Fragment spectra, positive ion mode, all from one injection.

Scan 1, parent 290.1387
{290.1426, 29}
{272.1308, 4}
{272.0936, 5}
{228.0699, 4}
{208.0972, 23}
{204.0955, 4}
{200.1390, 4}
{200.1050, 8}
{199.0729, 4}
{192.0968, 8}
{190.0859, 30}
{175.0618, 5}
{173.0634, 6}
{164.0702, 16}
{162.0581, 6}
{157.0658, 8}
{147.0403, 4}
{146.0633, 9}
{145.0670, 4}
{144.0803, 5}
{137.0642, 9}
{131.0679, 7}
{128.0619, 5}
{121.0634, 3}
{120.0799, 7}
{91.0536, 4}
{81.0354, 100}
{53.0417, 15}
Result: C16H20NO4+; most likely C16H19NO4 as [M+H]+. No structure assigned. Eluted at 151 s.

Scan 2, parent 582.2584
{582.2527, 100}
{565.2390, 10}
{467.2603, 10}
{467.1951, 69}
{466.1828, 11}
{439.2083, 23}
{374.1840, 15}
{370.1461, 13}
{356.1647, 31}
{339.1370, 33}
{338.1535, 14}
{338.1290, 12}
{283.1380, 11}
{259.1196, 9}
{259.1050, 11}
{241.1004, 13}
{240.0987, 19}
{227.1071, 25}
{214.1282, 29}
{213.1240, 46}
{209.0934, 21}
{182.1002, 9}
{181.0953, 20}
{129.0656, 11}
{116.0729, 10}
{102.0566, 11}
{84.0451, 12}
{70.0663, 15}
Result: C25H37N6O10+; most likely C25H36N6O10 as [M+H]+. No structure assigned. The selected precursor is its M+1 isotope peak. Confidence 0.85. Eluted at 151 s.

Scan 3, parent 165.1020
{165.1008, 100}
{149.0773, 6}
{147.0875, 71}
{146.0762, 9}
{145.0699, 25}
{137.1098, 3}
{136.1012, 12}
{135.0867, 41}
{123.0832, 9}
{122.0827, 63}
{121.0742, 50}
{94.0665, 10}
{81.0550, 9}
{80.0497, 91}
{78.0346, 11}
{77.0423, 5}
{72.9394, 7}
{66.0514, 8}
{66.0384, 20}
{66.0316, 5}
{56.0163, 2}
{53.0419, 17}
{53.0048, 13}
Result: Low-mass fragments fit 94.0665 C6H8N+, 80.0497 C5H6N+, 78.0346 C5H4N+. Formula: undetermined. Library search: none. Eluted at 152 s.

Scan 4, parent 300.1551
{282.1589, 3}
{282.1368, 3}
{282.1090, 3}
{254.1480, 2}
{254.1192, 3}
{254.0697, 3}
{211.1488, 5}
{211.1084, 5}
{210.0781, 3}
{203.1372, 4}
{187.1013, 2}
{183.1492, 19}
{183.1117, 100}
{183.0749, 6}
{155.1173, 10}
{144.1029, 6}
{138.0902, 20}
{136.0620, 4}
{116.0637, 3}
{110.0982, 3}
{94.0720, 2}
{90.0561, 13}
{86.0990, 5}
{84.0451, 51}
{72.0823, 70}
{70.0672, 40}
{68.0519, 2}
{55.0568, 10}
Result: The ion is C13H22N3O5+. Another ion of the same compound would help confirm this. Eluted at 152 s.

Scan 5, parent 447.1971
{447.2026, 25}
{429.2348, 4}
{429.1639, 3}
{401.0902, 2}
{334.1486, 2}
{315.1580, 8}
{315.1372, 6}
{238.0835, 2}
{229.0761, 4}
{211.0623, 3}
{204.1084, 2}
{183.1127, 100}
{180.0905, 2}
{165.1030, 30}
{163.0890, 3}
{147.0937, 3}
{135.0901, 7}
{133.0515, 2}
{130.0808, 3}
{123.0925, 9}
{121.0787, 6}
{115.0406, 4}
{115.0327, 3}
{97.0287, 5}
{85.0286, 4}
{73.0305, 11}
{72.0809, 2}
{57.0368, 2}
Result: Best ion formula, uncertain: C19H31N2O10+. Confidence 0.55. Eluted at 152 s.
Peak assignments: 97.0287: C5H5O2+; 123.0925: C7H11N2+; 165.1030: C9H13N2O+; 183.1127: C9H15N2O2+; 315.1580: C14H23N2O6+; 447.2026: C19H31N2O10+ (precursor)

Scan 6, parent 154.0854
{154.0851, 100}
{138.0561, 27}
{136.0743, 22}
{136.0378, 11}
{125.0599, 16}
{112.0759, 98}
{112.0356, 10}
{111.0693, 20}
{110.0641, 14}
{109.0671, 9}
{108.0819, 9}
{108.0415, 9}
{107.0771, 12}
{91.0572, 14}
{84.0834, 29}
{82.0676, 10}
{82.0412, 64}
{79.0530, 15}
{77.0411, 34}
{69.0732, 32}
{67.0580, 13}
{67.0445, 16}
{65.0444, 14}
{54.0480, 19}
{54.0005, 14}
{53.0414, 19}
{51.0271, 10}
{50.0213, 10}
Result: Losses from the precursor: H2O to 136.0743, C2H2O to 112.0759, C2H5NO2 to 79.0530. Low-mass fragments fit 138.0561 C7H8NO2+, 108.0819 C7H10N+. Formula: undetermined. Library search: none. Eluted at 153 s.

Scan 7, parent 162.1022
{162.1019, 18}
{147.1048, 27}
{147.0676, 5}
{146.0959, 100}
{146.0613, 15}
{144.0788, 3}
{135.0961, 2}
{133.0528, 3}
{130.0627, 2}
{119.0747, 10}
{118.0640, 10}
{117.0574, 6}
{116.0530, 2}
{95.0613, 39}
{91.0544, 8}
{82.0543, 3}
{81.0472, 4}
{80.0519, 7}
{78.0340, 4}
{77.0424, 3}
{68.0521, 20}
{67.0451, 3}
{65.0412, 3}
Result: The ion is C9H12N3+. A better scan would help confirm this. Much of the strong signal is not assigned to this ion. Eluted at 153 s.

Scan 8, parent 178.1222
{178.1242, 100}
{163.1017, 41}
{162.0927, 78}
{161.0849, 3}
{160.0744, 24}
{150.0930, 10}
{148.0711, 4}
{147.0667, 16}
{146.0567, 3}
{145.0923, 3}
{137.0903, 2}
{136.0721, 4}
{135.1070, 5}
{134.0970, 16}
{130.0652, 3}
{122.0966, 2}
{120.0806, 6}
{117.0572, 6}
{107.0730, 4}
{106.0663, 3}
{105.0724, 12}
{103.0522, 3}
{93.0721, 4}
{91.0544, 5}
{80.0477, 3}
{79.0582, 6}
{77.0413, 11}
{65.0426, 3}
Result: Best ion formula, uncertain: C11H16NO+. This spectrum alone may not be enough to confirm it. Eluted at 153 s.

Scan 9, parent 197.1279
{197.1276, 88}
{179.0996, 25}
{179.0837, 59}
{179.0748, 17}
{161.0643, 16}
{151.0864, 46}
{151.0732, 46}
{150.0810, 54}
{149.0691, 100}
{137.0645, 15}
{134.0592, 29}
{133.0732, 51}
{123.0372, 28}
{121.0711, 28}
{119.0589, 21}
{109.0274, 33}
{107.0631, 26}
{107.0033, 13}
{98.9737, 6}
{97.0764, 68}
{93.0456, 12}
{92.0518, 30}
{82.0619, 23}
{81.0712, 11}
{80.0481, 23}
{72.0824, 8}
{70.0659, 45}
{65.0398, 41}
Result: Best ion formula, uncertain: C10H17N2O2+. Much of the strong signal is not assigned to this ion. Eluted at 153 s.

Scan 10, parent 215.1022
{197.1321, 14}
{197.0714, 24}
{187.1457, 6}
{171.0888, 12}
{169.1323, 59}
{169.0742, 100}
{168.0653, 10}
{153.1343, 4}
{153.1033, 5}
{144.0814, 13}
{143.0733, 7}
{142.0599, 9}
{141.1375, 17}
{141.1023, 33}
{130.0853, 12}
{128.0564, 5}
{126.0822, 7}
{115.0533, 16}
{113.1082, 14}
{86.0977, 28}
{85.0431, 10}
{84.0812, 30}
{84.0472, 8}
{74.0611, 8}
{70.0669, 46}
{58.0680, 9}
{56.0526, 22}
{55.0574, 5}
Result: Best ion formula, uncertain: C9H15N2O4+. Eluted at 153 s.

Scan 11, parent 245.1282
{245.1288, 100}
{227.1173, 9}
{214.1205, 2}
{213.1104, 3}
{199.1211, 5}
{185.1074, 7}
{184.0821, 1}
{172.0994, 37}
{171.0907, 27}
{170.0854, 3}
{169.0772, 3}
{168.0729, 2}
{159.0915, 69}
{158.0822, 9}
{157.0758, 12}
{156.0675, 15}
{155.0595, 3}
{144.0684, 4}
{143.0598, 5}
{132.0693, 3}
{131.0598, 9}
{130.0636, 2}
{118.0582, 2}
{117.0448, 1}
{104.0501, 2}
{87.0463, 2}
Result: C14H17N2O2+; most likely C14H16N2O2 as [M+H]+. No structure assigned. Confidence 0.84. Eluted at 153 s.
Peak assignments: 131.0598: C8H7N2+; 143.0598: C9H7N2+; 156.0675: C10H8N2+•; 157.0758: C10H9N2+ loss of C4H8O2; 159.0915: C10H11N2+ loss of C4H6O2; 172.0994: C11H12N2+•; 185.1074: C12H13N2+ loss of C2H4O2; 227.1173: C14H15N2O+ loss of H2O; 245.1288: C14H17N2O2+ (precursor)

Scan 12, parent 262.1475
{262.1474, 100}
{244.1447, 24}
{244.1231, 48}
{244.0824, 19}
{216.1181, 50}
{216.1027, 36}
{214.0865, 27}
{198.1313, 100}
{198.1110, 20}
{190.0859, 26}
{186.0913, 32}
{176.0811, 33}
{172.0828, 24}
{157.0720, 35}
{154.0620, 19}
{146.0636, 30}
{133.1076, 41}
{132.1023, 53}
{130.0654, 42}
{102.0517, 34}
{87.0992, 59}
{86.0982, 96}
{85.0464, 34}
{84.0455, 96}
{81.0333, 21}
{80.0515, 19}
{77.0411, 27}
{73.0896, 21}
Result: Losses from the precursor: CH2O2 + H2O to 198.1313. Low-mass fragments fit 84.0455 C4H6NO+. Often a marker: 84.0455 (glutamate or glutamine fragment); isomers are possible. Formula: undetermined. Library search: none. Eluted at 153 s.

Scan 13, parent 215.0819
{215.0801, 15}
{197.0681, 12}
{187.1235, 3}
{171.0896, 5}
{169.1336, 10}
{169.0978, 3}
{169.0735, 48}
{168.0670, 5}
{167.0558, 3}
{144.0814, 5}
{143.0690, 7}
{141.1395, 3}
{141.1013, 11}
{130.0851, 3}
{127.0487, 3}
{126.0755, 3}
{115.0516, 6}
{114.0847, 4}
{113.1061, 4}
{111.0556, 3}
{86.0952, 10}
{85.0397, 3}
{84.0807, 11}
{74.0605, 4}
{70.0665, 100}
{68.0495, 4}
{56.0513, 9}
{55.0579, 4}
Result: Best ion formula, uncertain: C12H11N2O2+. This spectrum alone may not be enough to confirm it. Eluted at 154 s.

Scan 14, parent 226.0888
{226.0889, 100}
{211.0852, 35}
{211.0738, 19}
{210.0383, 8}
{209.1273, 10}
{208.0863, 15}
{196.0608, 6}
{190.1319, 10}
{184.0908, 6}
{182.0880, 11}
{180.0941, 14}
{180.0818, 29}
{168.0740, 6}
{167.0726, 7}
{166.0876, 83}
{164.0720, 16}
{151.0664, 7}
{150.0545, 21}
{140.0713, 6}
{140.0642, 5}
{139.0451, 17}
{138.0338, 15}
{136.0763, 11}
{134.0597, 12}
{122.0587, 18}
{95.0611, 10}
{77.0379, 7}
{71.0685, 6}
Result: C11H16NO2S+; most likely C11H15NO2S as [M+H]+. No structure assigned. Eluted at 154 s.

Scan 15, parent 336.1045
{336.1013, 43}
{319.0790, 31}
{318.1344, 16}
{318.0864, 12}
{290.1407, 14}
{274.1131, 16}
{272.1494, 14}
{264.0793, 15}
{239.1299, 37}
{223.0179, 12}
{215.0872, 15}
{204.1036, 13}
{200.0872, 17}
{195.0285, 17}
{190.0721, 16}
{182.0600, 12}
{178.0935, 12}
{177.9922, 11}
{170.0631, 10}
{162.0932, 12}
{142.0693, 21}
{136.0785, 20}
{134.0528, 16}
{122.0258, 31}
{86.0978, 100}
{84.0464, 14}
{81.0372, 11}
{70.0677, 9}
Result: Losses from the precursor: NH3 to 319.0790. Formula: undetermined. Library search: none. Eluted at 154 s.

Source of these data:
Source given for the study: vinegar
MS platform: Agilent 5977B,  TripleTOF5600
Material: commercial vinegar
Project: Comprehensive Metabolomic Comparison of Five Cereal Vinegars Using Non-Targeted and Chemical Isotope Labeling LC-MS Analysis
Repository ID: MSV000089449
